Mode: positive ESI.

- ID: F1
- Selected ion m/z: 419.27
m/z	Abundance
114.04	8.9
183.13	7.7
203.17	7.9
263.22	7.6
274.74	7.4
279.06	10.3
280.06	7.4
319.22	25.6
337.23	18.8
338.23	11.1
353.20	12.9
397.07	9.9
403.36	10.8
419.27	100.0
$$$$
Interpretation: Tentative composition C23H40NaO5+. This ion alone may not settle the call. RT = 6.3 min

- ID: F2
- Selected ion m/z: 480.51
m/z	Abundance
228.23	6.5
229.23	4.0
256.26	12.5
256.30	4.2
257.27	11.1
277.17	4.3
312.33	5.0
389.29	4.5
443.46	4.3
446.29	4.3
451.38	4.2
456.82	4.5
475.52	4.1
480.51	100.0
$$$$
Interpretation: Tentative composition C32H66NO+. A better scan would help confirm this. RT = 11.1 min

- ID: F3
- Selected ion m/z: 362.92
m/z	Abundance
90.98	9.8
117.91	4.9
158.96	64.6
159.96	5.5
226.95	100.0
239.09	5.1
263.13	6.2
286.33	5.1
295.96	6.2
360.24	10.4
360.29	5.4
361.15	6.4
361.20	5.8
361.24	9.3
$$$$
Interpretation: Reads as inorganic or metal-containing ion. (p = 0.80). RT = 11.2 min

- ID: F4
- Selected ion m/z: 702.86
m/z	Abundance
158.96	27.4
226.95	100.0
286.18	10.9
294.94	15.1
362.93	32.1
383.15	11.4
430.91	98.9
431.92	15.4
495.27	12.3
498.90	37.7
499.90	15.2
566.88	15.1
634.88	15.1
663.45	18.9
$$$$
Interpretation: Likely salt cluster ion: C10H6O16F6Na9+. (p = 0.91). RT = 11.8 min

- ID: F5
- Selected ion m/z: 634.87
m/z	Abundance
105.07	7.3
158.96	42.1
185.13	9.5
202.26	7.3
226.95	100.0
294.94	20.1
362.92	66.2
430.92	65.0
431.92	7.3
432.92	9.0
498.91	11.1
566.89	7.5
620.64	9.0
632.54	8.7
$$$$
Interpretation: Reads as inorganic or metal-containing ion. (p = 0.80). RT = 11.9 min

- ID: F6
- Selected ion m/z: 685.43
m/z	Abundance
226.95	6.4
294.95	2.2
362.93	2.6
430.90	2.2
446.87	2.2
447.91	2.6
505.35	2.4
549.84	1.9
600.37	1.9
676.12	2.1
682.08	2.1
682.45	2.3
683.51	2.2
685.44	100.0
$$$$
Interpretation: The ion is C42H63NaO4P+. This ion alone may not settle the call. RT = 12.1 min

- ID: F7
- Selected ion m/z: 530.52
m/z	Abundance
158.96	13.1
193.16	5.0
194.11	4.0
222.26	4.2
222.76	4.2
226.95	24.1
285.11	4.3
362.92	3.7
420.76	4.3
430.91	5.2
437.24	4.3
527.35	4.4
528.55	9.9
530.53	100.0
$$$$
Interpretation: Tentative composition C34H69NNaO+. This ion alone may not settle the call. RT = 12.3 min

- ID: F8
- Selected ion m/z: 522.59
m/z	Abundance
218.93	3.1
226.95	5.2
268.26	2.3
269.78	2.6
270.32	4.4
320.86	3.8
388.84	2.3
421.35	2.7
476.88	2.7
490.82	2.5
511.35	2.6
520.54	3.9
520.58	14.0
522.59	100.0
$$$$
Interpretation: Tentative composition C36H76N+. A better scan would help confirm this. RT = 12.3 min

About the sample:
Sample origin: Cyanobacteria
Mass spectrometer: maXis
Preparation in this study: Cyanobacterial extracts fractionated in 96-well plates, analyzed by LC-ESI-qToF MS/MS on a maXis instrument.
Method: LC-ESI-qToF MS/MS, maXis
Study: Cyanobacteria
Repository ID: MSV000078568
